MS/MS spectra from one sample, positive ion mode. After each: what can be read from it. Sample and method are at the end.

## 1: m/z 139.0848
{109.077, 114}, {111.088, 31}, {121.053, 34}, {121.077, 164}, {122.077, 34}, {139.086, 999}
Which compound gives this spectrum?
C7H11N2O+; most likely C7H10N2O as [M+H]+. No structure assigned. A better scan would help confirm this. tR 248 s.
Possible structures for C7H10N2O [M+H]+ (probability): 27% 2-(3-methylpyrazin-2-yl)ethanol, Cc1nccnc1CCO; 19% 2-(6-methylpyrazin-2-yl)ethanol, Cc1cncc(CCO)n1; 4% 2-(5-methylpyrazin-2-yl)ethanol, Cc1cnc(CCO)cn1; 3% 3-(2-methyl-1H-imidazol-5-yl)prop-2-en-1-ol, Cc1ncc(C=CCO)[nH]1; 47% something else
Assigned peaks: 109.077: C6H9N2+; 121.077: C7H9N2+; 139.086: C7H11N2O+ (precursor)

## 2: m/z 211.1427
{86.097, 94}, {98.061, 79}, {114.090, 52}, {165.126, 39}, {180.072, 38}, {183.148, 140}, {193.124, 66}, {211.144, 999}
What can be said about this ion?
[M+H]+ of C11H18N2O2; a weak lead is Cyclo(proline-leucine), CC(C)CC1NC(=O)C2CCCN2C1=O or something close to it. Class: Carboxylic acids and derivatives. tR 249 s.
Possible structures for C11H18N2O2 [M+H]+ (probability): 37% Cyclo(proline-leucine), CC(C)CC1NC(=O)C2CCCN2C1=O; 6% CCCCC1NC(=O)C2CCCN2C1=O; 57% something else
Assigned peaks: 86.097: C5H12N+; 98.061: C5H8NO+; 114.090: C6H12NO+; 183.148: C10H19N2O+; 211.144: C11H19N2O2+ (precursor)

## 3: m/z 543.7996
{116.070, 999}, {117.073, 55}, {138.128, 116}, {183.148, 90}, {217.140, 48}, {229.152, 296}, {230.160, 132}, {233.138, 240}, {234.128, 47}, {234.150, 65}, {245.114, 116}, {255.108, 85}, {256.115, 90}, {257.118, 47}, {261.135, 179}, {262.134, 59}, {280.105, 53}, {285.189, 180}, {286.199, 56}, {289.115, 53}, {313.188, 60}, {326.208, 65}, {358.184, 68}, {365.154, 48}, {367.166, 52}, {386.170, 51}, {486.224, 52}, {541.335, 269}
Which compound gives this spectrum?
Small ions: 138.128 C9H16N+, 116.070 C5H10NO2+. tR 252 s.

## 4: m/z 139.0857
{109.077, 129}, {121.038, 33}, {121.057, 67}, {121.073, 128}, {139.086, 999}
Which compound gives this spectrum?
Tentative composition C7H11N2O+. tR 252 s.

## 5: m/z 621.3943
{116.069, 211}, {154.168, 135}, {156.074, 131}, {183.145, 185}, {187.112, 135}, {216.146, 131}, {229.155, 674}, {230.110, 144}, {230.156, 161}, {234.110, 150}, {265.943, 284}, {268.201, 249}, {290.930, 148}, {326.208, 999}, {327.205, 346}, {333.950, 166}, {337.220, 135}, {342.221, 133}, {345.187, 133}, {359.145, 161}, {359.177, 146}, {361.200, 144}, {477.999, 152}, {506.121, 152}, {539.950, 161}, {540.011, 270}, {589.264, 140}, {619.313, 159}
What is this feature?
Small ions: 116.069 C5H10NO2+. tR 254 s.

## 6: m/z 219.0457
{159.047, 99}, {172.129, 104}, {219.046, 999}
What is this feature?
Tentative composition C12H11O2S+. A better scan would help confirm this. tR 264 s.

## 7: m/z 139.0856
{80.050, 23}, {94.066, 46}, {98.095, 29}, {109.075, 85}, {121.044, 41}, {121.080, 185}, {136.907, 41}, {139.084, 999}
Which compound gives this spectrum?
Neutral losses: CH2O to 109.075. Small ions: 80.050 C5H6N+. tR 268 s.

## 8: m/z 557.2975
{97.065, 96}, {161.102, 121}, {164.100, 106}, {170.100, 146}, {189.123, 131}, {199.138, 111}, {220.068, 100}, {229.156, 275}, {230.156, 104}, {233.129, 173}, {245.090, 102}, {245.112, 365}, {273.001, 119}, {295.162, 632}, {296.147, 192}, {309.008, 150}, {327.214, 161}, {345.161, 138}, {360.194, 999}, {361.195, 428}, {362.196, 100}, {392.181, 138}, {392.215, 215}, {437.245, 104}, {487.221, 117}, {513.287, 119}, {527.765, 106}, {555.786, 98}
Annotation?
C29H41N4O7+; most likely C29H40N4O7 as [M+H]+. No structure assigned. A better scan would help confirm this. tR 270 s.
Assigned peaks: 97.065: C6H9O+; 161.102: C5H13N4O2+; 189.123: C8H17N2O3+; 233.129: C13H17N2O2+; 245.112: C10H17N2O5+; 437.245: C26H33N2O4+; 487.221: C24H31N4O7+

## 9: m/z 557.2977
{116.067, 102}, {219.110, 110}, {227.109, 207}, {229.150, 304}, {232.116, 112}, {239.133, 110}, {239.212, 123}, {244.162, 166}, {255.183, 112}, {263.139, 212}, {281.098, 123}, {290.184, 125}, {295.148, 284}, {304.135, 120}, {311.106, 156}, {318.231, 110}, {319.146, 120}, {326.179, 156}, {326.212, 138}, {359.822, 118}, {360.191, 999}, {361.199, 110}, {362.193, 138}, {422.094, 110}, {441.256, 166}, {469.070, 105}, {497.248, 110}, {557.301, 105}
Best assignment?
C29H41N4O7+; most likely C29H40N4O7 as [M+H]+. No structure assigned. A better scan would help confirm this. tR 273 s.
Assigned peaks: 227.109: C15H15O2+; 232.116: C10H18NO5+; 239.133: C7H19N4O5+; 239.212: C14H27N2O+; 244.162: C11H22N3O3+; 263.139: C14H19N2O3+; 290.184: C16H24N3O2+; 319.146: C20H19N2O2+; 326.212: C21H28NO2+; 360.191: C19H26N3O4+; 441.256: C22H37N2O7+; 557.301: C29H41N4O7+ (precursor)

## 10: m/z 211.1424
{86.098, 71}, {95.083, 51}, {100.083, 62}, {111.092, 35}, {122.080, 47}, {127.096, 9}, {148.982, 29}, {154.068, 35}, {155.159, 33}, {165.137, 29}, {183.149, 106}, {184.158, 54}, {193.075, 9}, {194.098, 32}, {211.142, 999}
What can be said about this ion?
The ion is C11H19N2O2+. A better scan would help confirm this. tR 282 s.

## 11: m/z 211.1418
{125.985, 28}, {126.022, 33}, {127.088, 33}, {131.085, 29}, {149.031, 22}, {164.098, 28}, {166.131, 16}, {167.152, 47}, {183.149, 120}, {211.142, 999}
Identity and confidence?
C11H19N2O2+; most likely C11H18N2O2 as [M+H]+. No structure assigned. Class: Carboxylic acids and derivatives. A better scan would help confirm this. tR 285 s.
Possible structures for C11H18N2O2 [M+H]+ (probability): 31% Cyclo(proline-leucine), CC(C)CC1NC(=O)C2CCCN2C1=O; 3% CCCCC1NC(=O)C2CCCN2C1=O; 66% something else
Assigned peaks: 127.088: C6H11N2O+; 131.085: C10H11+; 183.149: C10H19N2O+; 211.142: C11H19N2O2+ (precursor)

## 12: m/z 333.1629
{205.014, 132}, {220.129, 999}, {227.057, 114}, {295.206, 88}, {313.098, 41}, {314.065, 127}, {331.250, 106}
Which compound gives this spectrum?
Tentative composition C17H26NaO5+. This ion alone may not settle the call. tR 293 s.

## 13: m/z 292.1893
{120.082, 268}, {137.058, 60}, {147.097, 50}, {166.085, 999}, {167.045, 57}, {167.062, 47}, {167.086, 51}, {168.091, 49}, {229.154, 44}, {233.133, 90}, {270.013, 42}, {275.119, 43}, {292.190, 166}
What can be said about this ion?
C17H26NO3+; most likely C17H25NO3 as [M+H]+. No structure assigned. A better scan would help confirm this. tR 303 s.
Possible structures for C17H25NO3 [M+H]+ (probability): 23% Phe-C8:0, CCCCCCCC(=O)NC(Cc1ccccc1)C(=O)O; 5% CC(C)CCCCC(=O)NC(Cc1ccccc1)C(=O)O (in silico); 3% CCC(C)CCCC(=O)NC(Cc1ccccc1)C(=O)O (in silico); 69% something else
Assigned peaks: 120.082: C8H10N+; 137.058: C8H9O2+; 166.085: C9H12NO2+; 292.190: C17H26NO3+ (precursor)

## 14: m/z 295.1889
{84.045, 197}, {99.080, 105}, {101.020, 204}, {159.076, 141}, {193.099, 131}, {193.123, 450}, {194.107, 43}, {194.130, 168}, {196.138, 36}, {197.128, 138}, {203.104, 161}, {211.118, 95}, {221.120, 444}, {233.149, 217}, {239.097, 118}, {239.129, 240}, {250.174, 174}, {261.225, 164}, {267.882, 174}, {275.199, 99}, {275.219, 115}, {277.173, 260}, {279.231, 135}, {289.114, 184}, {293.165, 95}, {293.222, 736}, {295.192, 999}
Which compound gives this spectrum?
Tentative composition C17H27O4+. Some main peaks are unassigned, so the spectrum may be mixed. tR 307 s.

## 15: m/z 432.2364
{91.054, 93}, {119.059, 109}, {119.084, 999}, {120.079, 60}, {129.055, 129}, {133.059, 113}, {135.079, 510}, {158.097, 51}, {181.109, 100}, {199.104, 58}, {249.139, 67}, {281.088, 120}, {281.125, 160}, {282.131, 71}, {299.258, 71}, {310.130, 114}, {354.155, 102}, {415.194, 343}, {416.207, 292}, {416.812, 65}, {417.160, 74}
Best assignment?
Tentative composition C24H34NO6+. tR 314 s.
Assigned peaks: 91.054: C7H7+; 119.084: C9H11+; 120.079: C8H10N+; 129.055: C6H9O3+; 135.079: C9H11O+; 158.097: C11H12N+; 310.130: C15H20NO6+; 416.207: C23H30NO6+

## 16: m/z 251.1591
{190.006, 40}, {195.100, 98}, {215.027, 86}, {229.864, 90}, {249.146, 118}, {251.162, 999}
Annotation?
Tentative composition C13H24NaO3+. This ion alone may not settle the call. tR 315 s.

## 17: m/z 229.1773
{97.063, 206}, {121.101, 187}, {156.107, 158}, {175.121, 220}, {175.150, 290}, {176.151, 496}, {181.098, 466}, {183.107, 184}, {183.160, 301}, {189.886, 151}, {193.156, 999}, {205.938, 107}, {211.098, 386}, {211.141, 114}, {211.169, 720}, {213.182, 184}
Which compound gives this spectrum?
The ion is C13H25O3+. A better scan would help confirm this. Some main peaks are unassigned, so the spectrum may be mixed. tR 315 s.

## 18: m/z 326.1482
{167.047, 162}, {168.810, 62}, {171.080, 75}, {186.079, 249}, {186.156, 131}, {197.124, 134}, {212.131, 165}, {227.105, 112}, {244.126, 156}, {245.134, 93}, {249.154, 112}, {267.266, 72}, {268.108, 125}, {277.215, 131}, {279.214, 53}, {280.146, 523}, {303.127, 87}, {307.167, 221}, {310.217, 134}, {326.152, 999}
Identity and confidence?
C18H20N3O3+; most likely C18H19N3O3 as [M+H]+. No structure assigned. A better scan would help confirm this. tR 318 s.
Assigned peaks: 171.080: C12H11O+; 227.105: C15H15O2+; 268.108: C15H14N3O2+; 280.146: C17H18N3O+; 326.152: C18H20N3O3+ (precursor)

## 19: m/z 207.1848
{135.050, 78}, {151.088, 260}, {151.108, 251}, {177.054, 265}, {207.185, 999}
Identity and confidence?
Tentative composition C13H23N2+. A better scan would help confirm this. tR 320 s.

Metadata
Source: Staphylococcus pasteuri
Mass spectrometer: maXis
Sample: extract: methanol; setting: healthy human skin isolate; material: bacterial culture supernatant extract; medium: Tryptic Soy Broth
Title: Staphylococcus healthy skin isolates
